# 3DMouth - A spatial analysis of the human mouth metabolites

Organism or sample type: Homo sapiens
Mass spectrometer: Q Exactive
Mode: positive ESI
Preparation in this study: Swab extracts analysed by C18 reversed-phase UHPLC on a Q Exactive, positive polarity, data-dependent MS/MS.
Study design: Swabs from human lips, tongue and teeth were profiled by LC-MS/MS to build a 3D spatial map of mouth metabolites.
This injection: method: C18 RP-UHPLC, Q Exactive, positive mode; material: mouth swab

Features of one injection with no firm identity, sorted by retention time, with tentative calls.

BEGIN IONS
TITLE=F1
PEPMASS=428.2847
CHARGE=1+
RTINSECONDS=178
85.066 164
87.045 411 C4H7O2+
89.060 999 C4H9O2+
90.065 42
103.076 335 C5H11O2+
107.071 149 C4H11O3+
117.091 54 C6H13O2+
129.091 255 C7H13O2+
133.086 602 C6H13O3+
147.102 114 C7H15O3+
149.071 630
173.120 117 C12H15N+•
175.050 55
177.115 144 C11H15NO+•
193.100 233
219.076 346
255.134 46
281.118 57
323.114 181
341.129 42
367.139 45
411.259 101 C19H39O9+ (NH3 lost)
END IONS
Ion C19H42NO9+, likely [M+NH4]+ of C19H38O9; structure open.

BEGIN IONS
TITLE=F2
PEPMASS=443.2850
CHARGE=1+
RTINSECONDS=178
85.066 26
87.045 741 C4H7O2+
88.048 16
89.060 276 C4H9O2+
99.045 24
101.061 383
103.076 999 C5H11O2+
104.080 53
123.092 476
133.088 150
140.070 74
147.102 227 C7H15O3+
149.071 198
167.120 27
177.115 19
191.084 48
193.100 123
237.127 71 C17H17O+
253.169 69
297.141 64
327.145 31
427.258 17
END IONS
Ion C20H43O10+, likely [M+H]+ of C20H42O10; structure open.
Candidates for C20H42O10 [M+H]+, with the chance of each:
COCCOCCOCCOCCOCCOCCOCCOCCOCCOC 27%
other 73%

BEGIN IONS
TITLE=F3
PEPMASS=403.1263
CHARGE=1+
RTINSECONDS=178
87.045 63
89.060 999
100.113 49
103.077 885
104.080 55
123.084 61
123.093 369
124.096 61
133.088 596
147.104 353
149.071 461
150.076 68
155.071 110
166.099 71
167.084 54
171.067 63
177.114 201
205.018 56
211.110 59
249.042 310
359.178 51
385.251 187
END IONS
By mass alone: 89.060 C4H9O2+, 87.045 C4H7O2+. Commonly read as 89.060 (polyethylene glycol unit), though other structures fit.
